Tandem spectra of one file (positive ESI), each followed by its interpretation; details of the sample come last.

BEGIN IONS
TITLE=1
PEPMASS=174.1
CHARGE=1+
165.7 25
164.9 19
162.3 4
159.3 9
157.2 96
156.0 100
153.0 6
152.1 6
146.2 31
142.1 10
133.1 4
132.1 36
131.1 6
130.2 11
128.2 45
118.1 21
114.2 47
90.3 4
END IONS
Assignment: Best ion formula, uncertain: C9H20NS+. The call may need more than this one scan. Observed at 12.5 min. Energy setting: 35.

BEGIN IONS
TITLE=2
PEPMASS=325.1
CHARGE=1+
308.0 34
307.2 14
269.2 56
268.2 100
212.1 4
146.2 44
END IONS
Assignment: Best ion formula, uncertain: C15H21N2O6+. The call may need more than this one scan. Observed at 13.6 min. Energy setting: 35.

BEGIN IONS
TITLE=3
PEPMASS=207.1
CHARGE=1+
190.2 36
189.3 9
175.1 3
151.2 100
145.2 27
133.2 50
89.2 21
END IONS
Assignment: Best ion formula, uncertain: C11H15N2O2+. The call may need more than this one scan. Observed at 14.7 min. Energy setting: 35.

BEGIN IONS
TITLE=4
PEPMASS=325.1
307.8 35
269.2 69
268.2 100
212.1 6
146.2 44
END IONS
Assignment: Best ion formula, uncertain: C15H21N2O6+. The call may need more than this one scan. Observed at 13.8 min. Energy setting: 35.

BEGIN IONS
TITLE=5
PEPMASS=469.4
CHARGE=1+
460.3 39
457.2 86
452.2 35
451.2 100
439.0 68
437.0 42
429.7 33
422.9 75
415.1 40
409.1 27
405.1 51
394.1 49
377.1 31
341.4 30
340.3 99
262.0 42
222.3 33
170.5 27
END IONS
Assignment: Best ion formula, uncertain: C27H49O6+. The call may need more than this one scan. Observed at 15.5 min. Energy setting: 35.

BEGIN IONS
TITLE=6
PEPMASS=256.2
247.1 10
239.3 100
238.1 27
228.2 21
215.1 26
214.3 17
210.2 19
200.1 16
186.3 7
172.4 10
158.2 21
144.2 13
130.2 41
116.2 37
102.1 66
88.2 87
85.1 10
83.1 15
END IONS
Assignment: Best ion formula, uncertain: C11H22N5O2+. The call may need more than this one scan. Observed at 16.0 min. Energy setting: 35.

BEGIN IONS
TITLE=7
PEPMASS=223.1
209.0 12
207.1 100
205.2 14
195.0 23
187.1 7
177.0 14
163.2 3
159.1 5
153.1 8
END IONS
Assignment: Best ion formula, uncertain: C11H15N2O3+. The call may need more than this one scan. Observed at 12.2 min. Energy setting: 35.

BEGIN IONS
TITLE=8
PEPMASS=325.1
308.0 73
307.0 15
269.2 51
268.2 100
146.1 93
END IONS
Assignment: Best ion formula, uncertain: C15H21N2O6+. The call may need more than this one scan. Observed at 13.7 min. Energy setting: 35.

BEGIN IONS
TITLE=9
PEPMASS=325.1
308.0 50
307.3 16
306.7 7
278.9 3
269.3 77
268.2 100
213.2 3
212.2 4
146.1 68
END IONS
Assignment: Best ion formula, uncertain: C15H21N2O6+. The call may need more than this one scan. Observed at 13.5 min. Energy setting: 35.

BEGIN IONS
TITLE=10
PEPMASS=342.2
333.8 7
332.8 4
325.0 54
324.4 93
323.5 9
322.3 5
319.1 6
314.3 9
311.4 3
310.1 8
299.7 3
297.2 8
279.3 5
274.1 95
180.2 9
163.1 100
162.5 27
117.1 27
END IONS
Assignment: Best ion formula, uncertain: C13H28NO9+. The call may need more than this one scan. Observed at 16.3 min. Energy setting: 35.

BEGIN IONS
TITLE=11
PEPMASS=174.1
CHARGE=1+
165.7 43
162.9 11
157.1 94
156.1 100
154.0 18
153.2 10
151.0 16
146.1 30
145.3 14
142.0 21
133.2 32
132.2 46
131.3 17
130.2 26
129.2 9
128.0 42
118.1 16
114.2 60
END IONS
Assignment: Best ion formula, uncertain: C9H20NS+. The call may need more than this one scan. Observed at 12.5 min. Energy setting: 35.

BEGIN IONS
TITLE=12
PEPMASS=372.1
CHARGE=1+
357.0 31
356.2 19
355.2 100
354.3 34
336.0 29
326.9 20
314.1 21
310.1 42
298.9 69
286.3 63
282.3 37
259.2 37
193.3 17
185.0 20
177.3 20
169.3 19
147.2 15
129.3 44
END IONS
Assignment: Best ion formula, uncertain: C16H22NO9+. The call may need more than this one scan. Observed at 16.6 min. Energy setting: 35.

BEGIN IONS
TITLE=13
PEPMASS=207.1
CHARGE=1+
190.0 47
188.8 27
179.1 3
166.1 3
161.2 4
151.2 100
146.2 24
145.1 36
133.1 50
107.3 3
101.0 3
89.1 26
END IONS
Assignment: Best ion formula, uncertain: C11H15N2O2+. The call may need more than this one scan. Observed at 14.5 min. Energy setting: 35.

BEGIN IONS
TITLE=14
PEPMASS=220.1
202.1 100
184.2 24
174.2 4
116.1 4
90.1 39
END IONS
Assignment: Best ion formula, uncertain: C9H18NO5+. The call may need more than this one scan. Observed at 15.2 min. Energy setting: 35.

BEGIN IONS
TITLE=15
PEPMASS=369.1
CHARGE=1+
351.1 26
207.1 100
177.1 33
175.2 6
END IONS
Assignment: Best ion formula, uncertain: C17H21O9+. The call may need more than this one scan. Observed at 18.9 min. Energy setting: 35.

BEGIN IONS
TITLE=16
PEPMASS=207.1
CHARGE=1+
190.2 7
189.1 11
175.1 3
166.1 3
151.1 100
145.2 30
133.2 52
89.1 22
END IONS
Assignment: Best ion formula, uncertain: C11H15N2O2+. The call may need more than this one scan. Observed at 14.8 min. Energy setting: 35.

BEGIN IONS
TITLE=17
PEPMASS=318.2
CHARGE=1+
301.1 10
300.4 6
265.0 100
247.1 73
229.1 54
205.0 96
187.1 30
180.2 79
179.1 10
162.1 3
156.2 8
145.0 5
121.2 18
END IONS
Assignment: Best ion formula, uncertain: C14H24NO7+. The call may need more than this one scan. Observed at 15.3 min. Energy setting: 35.

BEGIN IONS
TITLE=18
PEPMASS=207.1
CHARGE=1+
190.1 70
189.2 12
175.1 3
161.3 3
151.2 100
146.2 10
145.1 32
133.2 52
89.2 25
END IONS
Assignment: Best ion formula, uncertain: C11H15N2O2+. The call may need more than this one scan. Observed at 14.6 min. Energy setting: 35.

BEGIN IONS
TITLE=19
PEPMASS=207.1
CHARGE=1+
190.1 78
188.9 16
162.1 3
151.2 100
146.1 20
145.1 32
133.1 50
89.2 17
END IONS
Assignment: Best ion formula, uncertain: C11H15N2O2+. The call may need more than this one scan. Observed at 14.6 min. Energy setting: 35.

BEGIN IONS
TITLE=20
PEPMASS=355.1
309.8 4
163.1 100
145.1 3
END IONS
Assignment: Best ion formula, uncertain: C16H19O9+. The call may need more than this one scan. Observed at 18.6 min. Energy setting: 35.

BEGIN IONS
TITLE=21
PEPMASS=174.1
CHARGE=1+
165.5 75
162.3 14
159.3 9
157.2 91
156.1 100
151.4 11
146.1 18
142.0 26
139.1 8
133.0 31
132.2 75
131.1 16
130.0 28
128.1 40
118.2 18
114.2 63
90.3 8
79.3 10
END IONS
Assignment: Best ion formula, uncertain: C9H20NS+. The call may need more than this one scan. Observed at 12.6 min. Energy setting: 35.

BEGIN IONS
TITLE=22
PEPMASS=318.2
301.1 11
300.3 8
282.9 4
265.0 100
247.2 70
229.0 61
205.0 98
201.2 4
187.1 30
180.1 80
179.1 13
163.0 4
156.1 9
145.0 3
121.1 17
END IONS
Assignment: Best ion formula, uncertain: C14H24NO7+. The call may need more than this one scan. Observed at 15.3 min. Energy setting: 35.

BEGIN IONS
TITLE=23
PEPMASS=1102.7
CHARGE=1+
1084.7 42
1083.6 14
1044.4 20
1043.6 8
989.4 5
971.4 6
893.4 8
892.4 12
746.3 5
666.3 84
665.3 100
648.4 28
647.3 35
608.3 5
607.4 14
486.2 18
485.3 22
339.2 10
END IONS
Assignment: Best ion formula, uncertain: C56H100N3O18+. The call may need more than this one scan. Observed at 15.4 min. Energy setting: 35.

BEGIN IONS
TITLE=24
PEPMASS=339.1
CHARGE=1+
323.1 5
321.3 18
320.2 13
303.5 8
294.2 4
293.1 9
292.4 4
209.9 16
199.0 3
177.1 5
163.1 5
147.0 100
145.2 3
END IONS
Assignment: Best ion formula, uncertain: C16H19O8+. The call may need more than this one scan. Observed at 18.5 min. Energy setting: 35.

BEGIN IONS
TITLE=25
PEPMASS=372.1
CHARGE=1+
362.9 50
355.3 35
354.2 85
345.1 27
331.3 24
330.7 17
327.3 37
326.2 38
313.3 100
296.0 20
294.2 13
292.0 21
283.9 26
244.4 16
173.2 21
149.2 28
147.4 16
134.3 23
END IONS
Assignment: Best ion formula, uncertain: C16H22NO9+. The call may need more than this one scan. Observed at 16.6 min. Energy setting: 35.

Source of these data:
Species named by the depositors: Brassica oleracea var. capitata
Acquired on: LTQ-FT (Thermo Fisher Scientific)
Sample: treatment: 0t compost; tissue: leaf; cultivar: YR Seisyun
Study: Effect of compost for cabbage metabolites
